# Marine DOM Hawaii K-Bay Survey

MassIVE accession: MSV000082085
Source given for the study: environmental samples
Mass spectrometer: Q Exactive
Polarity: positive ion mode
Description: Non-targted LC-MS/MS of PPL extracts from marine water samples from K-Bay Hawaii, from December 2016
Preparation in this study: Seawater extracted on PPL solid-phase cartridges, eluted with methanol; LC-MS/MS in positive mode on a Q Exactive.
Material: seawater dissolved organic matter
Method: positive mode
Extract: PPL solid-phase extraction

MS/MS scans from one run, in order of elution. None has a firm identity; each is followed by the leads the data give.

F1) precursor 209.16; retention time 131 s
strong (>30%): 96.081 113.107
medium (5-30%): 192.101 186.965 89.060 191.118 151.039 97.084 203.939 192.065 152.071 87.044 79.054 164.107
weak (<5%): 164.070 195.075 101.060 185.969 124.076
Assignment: Unknown.

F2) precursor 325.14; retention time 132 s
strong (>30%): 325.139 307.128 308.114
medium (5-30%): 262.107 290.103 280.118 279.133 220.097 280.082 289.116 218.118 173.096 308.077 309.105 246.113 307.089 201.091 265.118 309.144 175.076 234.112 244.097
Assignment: No annotation.

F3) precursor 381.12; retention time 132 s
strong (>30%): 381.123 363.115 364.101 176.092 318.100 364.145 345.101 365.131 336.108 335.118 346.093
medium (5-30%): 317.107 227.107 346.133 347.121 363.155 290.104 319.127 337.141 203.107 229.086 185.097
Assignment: Likely metal adduct ion.

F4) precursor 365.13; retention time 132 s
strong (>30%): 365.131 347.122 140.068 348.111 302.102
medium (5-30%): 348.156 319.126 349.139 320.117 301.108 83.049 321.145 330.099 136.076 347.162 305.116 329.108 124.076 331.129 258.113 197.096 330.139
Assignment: Likely metal adduct ion.

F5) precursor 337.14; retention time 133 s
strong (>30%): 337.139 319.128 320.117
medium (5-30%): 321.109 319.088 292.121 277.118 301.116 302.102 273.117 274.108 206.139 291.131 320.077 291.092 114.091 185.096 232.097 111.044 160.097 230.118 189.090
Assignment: Unassigned.

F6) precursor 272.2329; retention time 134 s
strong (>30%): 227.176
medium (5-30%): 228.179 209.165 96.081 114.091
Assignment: By mass alone: 96.081 C6H10N+.

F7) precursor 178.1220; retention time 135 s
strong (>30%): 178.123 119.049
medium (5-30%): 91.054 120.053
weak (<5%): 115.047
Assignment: By mass alone: 91.054 C7H7+.

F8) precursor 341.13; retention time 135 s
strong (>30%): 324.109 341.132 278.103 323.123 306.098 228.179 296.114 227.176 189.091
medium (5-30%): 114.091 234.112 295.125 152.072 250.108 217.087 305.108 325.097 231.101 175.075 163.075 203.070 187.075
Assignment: Likely metal adduct ion.

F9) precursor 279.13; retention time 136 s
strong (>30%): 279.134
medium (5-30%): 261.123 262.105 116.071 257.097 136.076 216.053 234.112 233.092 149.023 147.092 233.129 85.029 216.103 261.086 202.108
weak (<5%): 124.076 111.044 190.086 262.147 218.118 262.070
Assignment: By mass alone: 116.071 C5H10NO2+, 85.029 C4H5O2+.

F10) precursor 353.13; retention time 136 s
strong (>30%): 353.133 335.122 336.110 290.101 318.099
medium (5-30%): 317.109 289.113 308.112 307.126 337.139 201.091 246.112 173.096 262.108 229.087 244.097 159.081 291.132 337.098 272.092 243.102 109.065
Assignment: Unknown.

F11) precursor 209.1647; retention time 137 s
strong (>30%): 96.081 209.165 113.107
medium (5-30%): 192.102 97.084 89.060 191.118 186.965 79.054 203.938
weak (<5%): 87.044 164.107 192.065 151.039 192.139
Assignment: By mass alone: 113.107 C6H13N2+, 96.081 C6H10N+, 79.054 C6H7+.

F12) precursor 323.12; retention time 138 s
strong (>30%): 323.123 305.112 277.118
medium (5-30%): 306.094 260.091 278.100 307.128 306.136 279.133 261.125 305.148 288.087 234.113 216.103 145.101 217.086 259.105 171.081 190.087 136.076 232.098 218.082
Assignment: By mass alone: 145.101 C11H13+.

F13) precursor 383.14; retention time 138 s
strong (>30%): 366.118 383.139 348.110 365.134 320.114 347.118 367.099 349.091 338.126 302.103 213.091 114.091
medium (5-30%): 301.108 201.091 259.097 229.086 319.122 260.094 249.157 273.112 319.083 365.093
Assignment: Not annotated.

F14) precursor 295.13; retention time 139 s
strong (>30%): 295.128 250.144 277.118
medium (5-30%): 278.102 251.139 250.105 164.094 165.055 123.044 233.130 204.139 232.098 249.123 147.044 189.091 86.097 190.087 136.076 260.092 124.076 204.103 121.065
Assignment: Reads as calcium adduct ion (CaC11H24N2O3Na+).

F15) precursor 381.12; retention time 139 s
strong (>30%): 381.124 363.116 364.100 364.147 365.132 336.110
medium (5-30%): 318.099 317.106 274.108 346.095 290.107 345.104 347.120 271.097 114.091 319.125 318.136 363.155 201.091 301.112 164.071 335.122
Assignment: Unassigned.

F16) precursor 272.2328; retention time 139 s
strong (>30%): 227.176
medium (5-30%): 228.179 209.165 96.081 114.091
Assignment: By mass alone: 96.081 C6H10N+.

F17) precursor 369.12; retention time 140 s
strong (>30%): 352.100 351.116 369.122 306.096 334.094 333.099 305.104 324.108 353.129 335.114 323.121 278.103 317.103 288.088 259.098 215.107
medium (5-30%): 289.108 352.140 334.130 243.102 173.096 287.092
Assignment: Likely metal adduct ion.

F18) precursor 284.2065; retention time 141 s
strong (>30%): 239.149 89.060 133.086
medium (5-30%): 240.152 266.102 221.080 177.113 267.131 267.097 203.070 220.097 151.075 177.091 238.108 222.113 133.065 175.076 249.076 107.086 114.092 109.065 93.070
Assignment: By mass alone: 109.065 C7H9O+.

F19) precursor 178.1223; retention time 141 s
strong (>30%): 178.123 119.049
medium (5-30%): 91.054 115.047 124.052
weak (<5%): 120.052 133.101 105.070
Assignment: By mass alone: 91.054 C7H7+.

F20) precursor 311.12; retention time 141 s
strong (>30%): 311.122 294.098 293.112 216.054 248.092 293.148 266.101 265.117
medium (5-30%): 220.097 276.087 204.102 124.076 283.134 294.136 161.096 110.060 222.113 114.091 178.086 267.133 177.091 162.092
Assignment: By mass alone: 124.076 C7H10NO+.

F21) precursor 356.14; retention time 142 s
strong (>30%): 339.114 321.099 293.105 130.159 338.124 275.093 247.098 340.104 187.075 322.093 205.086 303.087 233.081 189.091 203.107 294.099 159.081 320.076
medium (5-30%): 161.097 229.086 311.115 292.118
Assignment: By mass alone: 130.159 C8H20N+.

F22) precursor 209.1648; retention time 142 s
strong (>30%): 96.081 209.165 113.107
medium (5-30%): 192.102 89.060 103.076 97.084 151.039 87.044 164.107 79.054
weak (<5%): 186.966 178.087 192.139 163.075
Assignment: By mass alone: 113.107 C6H13N2+, 96.081 C6H10N+, 79.054 C6H7+.
